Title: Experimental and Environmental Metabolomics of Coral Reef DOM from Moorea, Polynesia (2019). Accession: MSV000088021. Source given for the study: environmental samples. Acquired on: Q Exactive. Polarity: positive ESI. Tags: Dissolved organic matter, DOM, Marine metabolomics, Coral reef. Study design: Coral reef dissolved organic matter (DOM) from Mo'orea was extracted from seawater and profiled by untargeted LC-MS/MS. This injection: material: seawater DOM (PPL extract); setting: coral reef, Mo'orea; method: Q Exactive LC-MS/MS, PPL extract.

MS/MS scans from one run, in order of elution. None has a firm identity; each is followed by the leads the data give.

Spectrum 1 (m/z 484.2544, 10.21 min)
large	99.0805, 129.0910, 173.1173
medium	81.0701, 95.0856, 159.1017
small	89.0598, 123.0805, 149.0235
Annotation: Best ion formula, uncertain: C24H38NO9+. Another ion of the same compound would help confirm this.
Peaks:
173.1173 = C9H17O3+
159.1017 = C8H15O3+
149.0235 = C8H5O3+
129.0910 = C7H13O2+
99.0805 = C6H11O+
95.0856 = C7H11+
89.0598 = C4H9O2+
81.0701 = C6H9+

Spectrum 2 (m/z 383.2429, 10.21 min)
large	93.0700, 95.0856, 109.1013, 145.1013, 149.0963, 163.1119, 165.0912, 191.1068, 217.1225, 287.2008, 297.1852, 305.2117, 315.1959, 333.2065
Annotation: Ion C21H35O6+, likely [M+H]+ of C21H34O6; structure open.
Peaks:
333.2065 = C20H29O4+ (loss of CH6O2)
315.1959 = C20H27O3+ (loss of CH8O3)
305.2117 = C19H29O3+ (loss of C2H6O3)
297.1852 = C20H25O2+ (loss of CH10O4)
287.2008 = C19H27O2+ (loss of C2H8O4)
191.1068 = C12H15O2+
165.0912 = C10H13O2+
163.1119 = C11H15O+
149.0963 = C10H13O+
145.1013 = C11H13+
109.1013 = C8H13+
95.0856 = C7H11+
93.0700 = C7H9+

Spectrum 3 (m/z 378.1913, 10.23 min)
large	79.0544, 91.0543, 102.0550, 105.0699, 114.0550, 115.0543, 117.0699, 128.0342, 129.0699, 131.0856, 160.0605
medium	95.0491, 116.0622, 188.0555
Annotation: Ion C20H28NO6+, likely [M+H]+ of C20H27NO6; structure open.
Peaks:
188.0555 = C7H10NO5+
160.0605 = C6H10NO4+
131.0856 = C10H11+
129.0699 = C10H9+
128.0342 = C5H6NO3+
117.0699 = C9H9+
116.0622 = C9H8+•
115.0543 = C9H7+
114.0550 = C5H8NO2+
105.0699 = C8H9+
102.0550 = C4H8NO2+
95.0491 = C6H7O+
91.0543 = C7H7+
79.0544 = C6H7+
